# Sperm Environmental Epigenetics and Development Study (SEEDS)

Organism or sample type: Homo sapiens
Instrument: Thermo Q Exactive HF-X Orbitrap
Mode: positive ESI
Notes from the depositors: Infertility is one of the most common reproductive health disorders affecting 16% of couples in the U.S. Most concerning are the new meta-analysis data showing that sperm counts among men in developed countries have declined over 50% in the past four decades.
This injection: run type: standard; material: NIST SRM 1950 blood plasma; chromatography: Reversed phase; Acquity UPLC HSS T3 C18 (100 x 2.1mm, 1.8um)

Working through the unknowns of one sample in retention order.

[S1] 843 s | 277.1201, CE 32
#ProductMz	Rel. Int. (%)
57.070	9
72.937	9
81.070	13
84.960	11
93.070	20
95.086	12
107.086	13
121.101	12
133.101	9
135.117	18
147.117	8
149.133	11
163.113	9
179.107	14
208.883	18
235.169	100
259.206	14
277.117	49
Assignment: Low-mass fragments fit 149.133 C11H17+, 147.117 C11H15+, 135.117 C10H15+, 133.101 C10H13+, 121.101 C9H13+, 95.086 C7H11+, 93.070 C7H9+, 81.070 C6H9+, 57.070 C4H9+. The spectrum may be mixed.

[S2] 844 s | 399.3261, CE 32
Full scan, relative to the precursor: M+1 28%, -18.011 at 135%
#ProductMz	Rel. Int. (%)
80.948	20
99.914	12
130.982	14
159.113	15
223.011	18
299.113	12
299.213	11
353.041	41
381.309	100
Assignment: Composition C27H43O2+; not identified further. A better scan would help confirm this. Some main peaks are unassigned, so the spectrum may be mixed.

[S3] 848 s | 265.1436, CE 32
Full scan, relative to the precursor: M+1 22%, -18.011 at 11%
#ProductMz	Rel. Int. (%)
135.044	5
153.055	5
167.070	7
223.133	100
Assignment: Ion C15H21O4+, likely [M+H]+ of C15H20O4; structure open. (p = 0.76).
Assigned peaks: 135.044 C8H7O2+ (C7H14O2 lost); 153.055 C8H9O3+ (C7H12O lost); 167.070 C9H11O3+ (C6H10O lost); 223.133 C13H19O3+ (C2H2O lost)

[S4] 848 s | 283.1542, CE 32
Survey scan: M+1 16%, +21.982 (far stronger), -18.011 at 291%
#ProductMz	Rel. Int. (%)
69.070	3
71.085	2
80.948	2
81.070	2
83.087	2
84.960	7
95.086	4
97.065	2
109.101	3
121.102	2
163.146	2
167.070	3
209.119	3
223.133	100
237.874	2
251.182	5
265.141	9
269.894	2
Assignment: Ion C15H23O5+, likely [M+H]+ of C15H22O5; structure open. (p = 0.90).
Assigned peaks: 223.133 C13H19O3+ (C2H4O2 lost)

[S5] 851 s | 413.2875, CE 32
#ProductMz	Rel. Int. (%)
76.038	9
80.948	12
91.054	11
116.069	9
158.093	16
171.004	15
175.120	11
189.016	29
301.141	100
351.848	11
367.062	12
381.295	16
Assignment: Low-mass fragments fit 158.093 C6H12N3O2+, 91.054 C7H7+. The spectrum may be mixed.

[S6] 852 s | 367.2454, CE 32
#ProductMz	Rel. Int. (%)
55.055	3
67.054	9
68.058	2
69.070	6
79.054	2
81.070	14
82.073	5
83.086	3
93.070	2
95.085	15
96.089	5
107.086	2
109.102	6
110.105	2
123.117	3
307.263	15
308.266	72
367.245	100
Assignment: Tentative composition C19H36NaO5+. Another ion of the same compound would help confirm this. The spectrum may be mixed.

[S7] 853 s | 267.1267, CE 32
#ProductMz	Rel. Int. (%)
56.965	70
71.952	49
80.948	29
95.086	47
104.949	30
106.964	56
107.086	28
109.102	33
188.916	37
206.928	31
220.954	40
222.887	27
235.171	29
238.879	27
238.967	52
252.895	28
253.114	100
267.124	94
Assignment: Low-mass fragments fit 107.086 C8H11+, 95.086 C7H11+. The spectrum may be mixed.

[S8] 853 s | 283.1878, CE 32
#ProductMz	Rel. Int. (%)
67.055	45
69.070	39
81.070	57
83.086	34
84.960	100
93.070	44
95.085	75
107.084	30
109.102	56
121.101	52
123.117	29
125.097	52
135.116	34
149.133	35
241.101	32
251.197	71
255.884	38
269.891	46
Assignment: Low-mass fragments fit 83.086 C6H11+, 81.070 C6H9+, 69.070 C5H9+, 67.055 C5H7+. The spectrum may be mixed.

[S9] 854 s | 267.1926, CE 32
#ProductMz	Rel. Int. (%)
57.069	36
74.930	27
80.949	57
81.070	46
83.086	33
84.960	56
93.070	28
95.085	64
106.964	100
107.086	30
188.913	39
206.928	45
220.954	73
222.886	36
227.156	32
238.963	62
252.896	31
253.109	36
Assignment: Reads as inorganic or metal-containing ion. (p = 0.80) The spectrum may be mixed.

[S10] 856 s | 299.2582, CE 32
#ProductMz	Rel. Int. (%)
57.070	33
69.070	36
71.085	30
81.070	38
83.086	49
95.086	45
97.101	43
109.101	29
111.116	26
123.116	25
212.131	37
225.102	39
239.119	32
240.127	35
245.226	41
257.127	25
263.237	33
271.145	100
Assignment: Composition C18H35O3+; not identified further. (p = 1.00) The spectrum may be mixed.
Assigned peaks: 57.070 C4H9+; 69.070 C5H9+; 71.085 C5H11+; 81.070 C6H9+; 83.086 C6H11+; 95.086 C7H11+; 97.101 C7H13+; 109.101 C8H13+ (C10H22O3 lost); 111.116 C8H15+ (C10H20O3 lost); 123.116 C9H15+ (C9H20O3 lost); 245.226 C18H29+ (3 H2O lost); 263.237 C18H31O+ (2 H2O lost)
Chance of each structure: 9,10-Dihydroxystearic acid, CCCCCCCCC(O)C(O)CCCCCCCC(=O)O as [M+H-H2O]+ 26%; FA 18:1+1O, CCCCCCCCC1OC1CCCCCCCC(=O)O as [M+H]+ 10%; none of these 64%

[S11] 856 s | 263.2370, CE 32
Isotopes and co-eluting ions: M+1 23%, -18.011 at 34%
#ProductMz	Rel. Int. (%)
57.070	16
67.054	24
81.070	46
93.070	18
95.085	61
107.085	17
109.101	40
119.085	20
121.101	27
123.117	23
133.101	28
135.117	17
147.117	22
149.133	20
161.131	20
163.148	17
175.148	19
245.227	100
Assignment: Neutral losses: H2O to 245.227. Tentative formulas, best first: C18H31O+ (score 0.96, explains 76%). Assuming C18H31O+: fragment formulas: 245.227 C18H29+, 175.148 C13H19+, 163.148 C12H19+, 149.133 C11H17+, 147.117 C11H15+, 135.117 C10H15+, 133.101 C10H13+, 123.117 C9H15+, 121.101 C9H13+, 119.085 C9H11+, 109.101 C8H13+, 107.085 C8H11+, 95.085 C7H11+, 93.070 C7H9+, 81.070 C6H9+, 67.054 C5H7+, 57.070 C4H9+.

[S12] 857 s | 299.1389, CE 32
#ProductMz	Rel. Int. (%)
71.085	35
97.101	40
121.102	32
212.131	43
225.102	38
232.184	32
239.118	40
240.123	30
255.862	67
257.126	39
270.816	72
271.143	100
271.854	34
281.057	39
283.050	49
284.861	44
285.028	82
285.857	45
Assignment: Tentative composition C17H19N2O3+. The call may need more than this one scan. The spectrum may be mixed.

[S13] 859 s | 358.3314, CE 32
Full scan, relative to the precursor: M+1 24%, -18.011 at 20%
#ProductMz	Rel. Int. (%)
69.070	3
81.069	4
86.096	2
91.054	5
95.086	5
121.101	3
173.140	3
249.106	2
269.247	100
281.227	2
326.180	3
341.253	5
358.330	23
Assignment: Tentative composition C21H44NO3+. (p = 0.82).
Assigned peaks: 81.069 C6H9+; 91.054 C7H7+; 95.086 C7H11+; 269.247 C17H33O2+ (C4H11NO lost); 358.330 precursor

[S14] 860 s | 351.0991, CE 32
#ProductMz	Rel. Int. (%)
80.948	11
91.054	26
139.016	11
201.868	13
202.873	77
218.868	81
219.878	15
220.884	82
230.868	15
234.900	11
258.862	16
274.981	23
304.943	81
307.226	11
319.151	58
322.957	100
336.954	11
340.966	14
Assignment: Low-mass fragments fit 91.054 C7H7+. Often a marker: 91.054 (benzyl or tropylium); isomers are possible. The spectrum may be mixed.

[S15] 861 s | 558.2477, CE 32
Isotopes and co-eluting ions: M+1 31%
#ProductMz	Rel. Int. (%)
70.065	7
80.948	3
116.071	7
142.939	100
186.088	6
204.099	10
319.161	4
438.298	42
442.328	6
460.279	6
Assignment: Low-mass fragments fit 116.071 C5H10NO2+, 70.065 C4H8N+.

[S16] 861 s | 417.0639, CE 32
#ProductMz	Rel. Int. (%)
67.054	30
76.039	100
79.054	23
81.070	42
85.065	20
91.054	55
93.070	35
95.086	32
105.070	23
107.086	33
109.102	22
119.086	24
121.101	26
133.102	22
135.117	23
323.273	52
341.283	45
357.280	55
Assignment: Low-mass fragments fit 135.117 C10H15+, 133.102 C10H13+, 121.101 C9H13+, 119.086 C9H11+, 109.102 C8H13+, 107.086 C8H11+, 105.070 C8H9+, 95.086 C7H11+, 93.070 C7H9+, 91.054 C7H7+, 85.065 C5H9O+, 81.070 C6H9+, 79.054 C6H7+, 76.039 C2H6NO2+, 67.054 C5H7+. Often a marker: 91.054 (benzyl or tropylium); isomers are possible. The spectrum may be mixed.

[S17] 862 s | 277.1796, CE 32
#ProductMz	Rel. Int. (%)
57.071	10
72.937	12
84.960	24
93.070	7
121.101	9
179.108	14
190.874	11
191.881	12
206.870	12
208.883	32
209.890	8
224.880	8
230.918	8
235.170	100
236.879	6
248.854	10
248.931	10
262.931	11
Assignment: Neutral losses: C2H2O to 235.170. Low-mass fragments fit 121.101 C9H13+, 93.070 C7H9+, 57.071 C4H9+. The spectrum may be mixed.

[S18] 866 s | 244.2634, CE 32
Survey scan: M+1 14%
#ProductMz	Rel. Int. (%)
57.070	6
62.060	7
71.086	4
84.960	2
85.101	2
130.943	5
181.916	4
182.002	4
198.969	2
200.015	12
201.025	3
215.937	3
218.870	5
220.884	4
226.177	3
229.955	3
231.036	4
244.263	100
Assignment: Ion C15H34NO+, likely [M+H]+ of C15H33NO; structure open.

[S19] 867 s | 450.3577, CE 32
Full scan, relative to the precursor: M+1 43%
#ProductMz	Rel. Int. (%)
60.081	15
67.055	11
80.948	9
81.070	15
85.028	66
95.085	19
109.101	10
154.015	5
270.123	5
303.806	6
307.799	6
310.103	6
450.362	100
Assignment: Tentative formulas, best first: C27H48NO4+ (score 0.89, explains 57%). Assuming C27H48NO4+: peaks explained: 109.101 C8H13+, 95.085 C7H11+, 85.028 C4H5O2+, 81.070 C6H9+, 67.055 C5H7+, 60.081 C3H10N+.

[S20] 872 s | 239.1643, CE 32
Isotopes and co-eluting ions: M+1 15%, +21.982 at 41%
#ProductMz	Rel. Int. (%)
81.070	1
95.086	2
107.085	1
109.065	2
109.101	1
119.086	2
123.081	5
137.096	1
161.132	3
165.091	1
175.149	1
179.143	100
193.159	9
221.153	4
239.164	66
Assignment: Tentatively 3,4-Dimethyl-5-pentyl-2-furanpropanoic acid, CCCCCc1oc(CCC(=O)O)c(C)c1C or a related isomer (C14H22O3, [M+H]+). (p = 0.56).
Assigned peaks: 123.081 C8H11O+ (C6H12O2 lost); 179.143 C12H19O+ (C2H4O2 lost); 193.159 C13H21O+ (CH2O2 lost); 221.153 C14H21O2+ (H2O lost); 239.164 precursor
Chance of each structure for C14H22O3 [M+H]+: 3,4-Dimethyl-5-pentyl-2-furanpropanoic acid, CCCCCc1oc(CCC(=O)O)c(C)c1C 43%; none of these 57%

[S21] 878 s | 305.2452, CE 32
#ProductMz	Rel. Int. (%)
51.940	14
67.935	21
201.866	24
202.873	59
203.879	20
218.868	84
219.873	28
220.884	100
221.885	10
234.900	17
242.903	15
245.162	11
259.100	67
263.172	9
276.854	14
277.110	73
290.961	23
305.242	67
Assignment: Composition C18H34NaO2+; not identified further. Another ion of the same compound would help confirm this. Some main peaks are unassigned, so the spectrum may be mixed. The spectrum may be mixed.

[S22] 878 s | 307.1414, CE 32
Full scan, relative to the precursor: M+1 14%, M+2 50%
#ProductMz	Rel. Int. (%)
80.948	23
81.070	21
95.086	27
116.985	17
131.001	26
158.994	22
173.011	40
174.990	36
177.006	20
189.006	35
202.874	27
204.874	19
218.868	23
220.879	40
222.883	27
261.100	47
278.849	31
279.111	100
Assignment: Neutral losses: C2H4 to 279.111, C2H6O to 261.100. Low-mass fragments fit 95.086 C7H11+, 81.070 C6H9+.

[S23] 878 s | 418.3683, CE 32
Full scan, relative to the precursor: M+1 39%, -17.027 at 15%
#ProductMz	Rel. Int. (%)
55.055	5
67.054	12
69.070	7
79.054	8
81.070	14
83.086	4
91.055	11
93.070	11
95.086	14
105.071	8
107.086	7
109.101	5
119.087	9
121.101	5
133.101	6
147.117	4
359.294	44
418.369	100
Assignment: Ion C27H48NO2+, likely [M]+ of C27H48NO2; structure open. (p = 0.89).
Assigned peaks: 55.055 C4H7+; 67.054 C5H7+; 69.070 C5H9+; 79.054 C6H7+; 81.070 C6H9+; 83.086 C6H11+; 91.055 C7H7+; 93.070 C7H9+; 95.086 C7H11+; 105.071 C8H9+; 107.086 C8H11+; 109.101 C8H13+; 119.087 C9H11+; 121.101 C9H13+; 133.101 C10H13+; 147.117 C11H15+; 359.294 C24H39O2+ (C3H9N lost); 418.369 precursor

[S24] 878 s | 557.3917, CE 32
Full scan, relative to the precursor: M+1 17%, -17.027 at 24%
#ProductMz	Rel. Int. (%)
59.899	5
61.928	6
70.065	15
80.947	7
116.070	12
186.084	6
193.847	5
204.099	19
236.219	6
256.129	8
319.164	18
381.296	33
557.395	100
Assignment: Tentative composition C26H58N2O8P+. Another ion of the same compound would help confirm this.

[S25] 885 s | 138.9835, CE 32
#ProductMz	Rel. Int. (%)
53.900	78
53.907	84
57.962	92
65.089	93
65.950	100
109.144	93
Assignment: Reads as inorganic or metal-containing ion. (p = 0.65) The spectrum may be mixed.
